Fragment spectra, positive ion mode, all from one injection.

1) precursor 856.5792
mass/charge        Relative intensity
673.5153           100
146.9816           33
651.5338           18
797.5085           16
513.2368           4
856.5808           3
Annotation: A weak lead: PC 40:6, C48H84NO8P, [M+Na]+. RT 20.3 min.
Peak formulas, by exact mass: 146.9816 = C2H5NaO4P+; 513.2368 = C27H39NaO6P+; 797.5085 = C45H75NaO8P+; 856.5808 = C48H84NNaO8P+ (precursor)

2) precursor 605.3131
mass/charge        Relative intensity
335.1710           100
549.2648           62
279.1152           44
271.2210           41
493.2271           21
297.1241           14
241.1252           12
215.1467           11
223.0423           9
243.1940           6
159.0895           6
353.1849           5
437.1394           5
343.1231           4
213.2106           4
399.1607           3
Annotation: Ion formula C33H51O6P2+; adduct and structure open. A better scan would help confirm this. RT 20.4 min.

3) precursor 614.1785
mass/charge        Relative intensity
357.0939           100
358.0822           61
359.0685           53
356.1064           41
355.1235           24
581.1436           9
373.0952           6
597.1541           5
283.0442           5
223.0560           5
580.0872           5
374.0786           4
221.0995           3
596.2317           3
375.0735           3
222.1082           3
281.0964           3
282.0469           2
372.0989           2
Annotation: Candidate ion formulas, none certain: C29H32N3O10S+ (score 0.28, explains 94%). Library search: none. RT 20.5 min.

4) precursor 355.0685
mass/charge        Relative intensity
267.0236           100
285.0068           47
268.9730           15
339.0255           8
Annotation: Reads as siloxane background ion. A better scan would help confirm this. RT 20.5 min.

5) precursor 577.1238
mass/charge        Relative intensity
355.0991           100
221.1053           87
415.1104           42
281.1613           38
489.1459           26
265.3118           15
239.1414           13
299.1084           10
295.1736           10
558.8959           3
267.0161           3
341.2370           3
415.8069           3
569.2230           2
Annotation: Reads as siloxane background ion. A better scan would help confirm this. RT 20.5 min.

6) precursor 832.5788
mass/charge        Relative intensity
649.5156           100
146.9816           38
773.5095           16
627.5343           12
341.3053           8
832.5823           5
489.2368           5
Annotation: A weak lead: PC 38:4, C46H84NO8P, [M+Na]+. RT 20.7 min.
Peak formulas, by exact mass: 146.9816 = C2H5NaO4P+; 341.3053 = C21H41O3+; 489.2368 = C25H39NaO6P+; 627.5343 = C41H71O4+; 773.5095 = C43H75NaO8P+; 832.5823 = C46H84NNaO8P+ (precursor)

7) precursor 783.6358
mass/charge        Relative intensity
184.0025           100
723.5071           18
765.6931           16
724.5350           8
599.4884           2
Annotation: Ion formula probably C45H88N2O6P+. A better scan would help confirm this. RT 20.8 min.

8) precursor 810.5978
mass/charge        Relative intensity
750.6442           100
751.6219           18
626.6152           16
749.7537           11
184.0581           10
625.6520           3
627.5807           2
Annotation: Ion formula probably C46H85NO8P+. Much of the strong signal is not assigned to this ion. RT 21.0 min.

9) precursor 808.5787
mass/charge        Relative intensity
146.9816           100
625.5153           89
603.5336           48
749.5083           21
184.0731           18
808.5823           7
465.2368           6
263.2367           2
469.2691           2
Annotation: Ion C44H84NNaO8P+, likely [M+Na]+ of C44H84NO8P; structure open. RT 21.1 min.
Peak formulas, by exact mass: 146.9816 = C2H5NaO4P+; 465.2368 = C23H39NaO6P+; 749.5083 = C41H75NaO8P+; 808.5823 = C44H84NNaO8P+ (precursor)

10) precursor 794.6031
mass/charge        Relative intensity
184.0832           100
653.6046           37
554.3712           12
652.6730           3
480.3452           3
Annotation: Ion formula probably C46H85NO7P+. A better scan would help confirm this. RT 21.1 min.

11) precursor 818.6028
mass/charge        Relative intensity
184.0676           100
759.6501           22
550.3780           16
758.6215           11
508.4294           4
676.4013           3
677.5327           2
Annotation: Ion formula probably C48H85NO7P+. Much of the strong signal is not assigned to this ion. RT 21.1 min.

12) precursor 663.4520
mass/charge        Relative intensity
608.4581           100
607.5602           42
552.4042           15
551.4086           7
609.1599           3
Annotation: Ion formula C42H64O4P+; adduct and structure open. A better scan would help confirm this. Much of the strong signal is not assigned to this ion. RT 21.2 min.

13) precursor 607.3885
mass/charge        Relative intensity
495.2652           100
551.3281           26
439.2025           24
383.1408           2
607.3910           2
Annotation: Ion C38H56O4P+, likely [M+H]+ of C38H55O4P; structure open. RT 21.2 min.
Chance of each structure for C38H55O4P [M+H]+: 0.16 CC(C)(C)c1ccc(OP(=O)(Oc2ccc(C(C)(C)C)cc2C(C)(C)C)Oc2ccc(C(C)(C)C)cc2C(C)(C)C)cc1 (in silico); 0.04 (2-tert-butylphenyl) bis(2,4-ditert-butylphenyl) phosphate, CC(C)(C)c1ccc(OP(=O)(Oc2ccccc2C(C)(C)C)Oc2ccc(C(C)(C)C)cc2C(C)(C)C)c(C(C)(C)C)c1; 0.80 something else
Peak formulas, by exact mass: 439.2025 = C26H32O4P+; 495.2652 = C30H40O4P+; 551.3281 = C34H48O4P+; 607.3910 = C38H56O4P+ (precursor)

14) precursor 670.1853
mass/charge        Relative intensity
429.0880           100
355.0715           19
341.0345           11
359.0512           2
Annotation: Reads as siloxane background ion. RT 21.3 min.

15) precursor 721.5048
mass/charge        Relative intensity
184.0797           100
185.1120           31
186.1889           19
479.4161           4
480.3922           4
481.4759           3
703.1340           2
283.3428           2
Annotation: Ion formula probably C38H73O12+. A better scan would help confirm this. Much of the strong signal is not assigned to this ion. RT 21.3 min.

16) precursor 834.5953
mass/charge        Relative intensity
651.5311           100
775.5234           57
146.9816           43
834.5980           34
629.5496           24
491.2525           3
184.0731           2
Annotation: Ion formula probably C46H86NNaO8P+. Likely class: Glycerophospholipids. RT 21.5 min.
Peak formulas, by exact mass: 146.9816 = C2H5NaO4P+; 629.5496 = C41H73O4+; 775.5234 = C43H77NaO8P+; 834.5980 = C46H86NNaO8P+ (precursor)

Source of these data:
Organism or sample type: Homo sapiens
Acquired on: LTQ Velos ETD
Sample: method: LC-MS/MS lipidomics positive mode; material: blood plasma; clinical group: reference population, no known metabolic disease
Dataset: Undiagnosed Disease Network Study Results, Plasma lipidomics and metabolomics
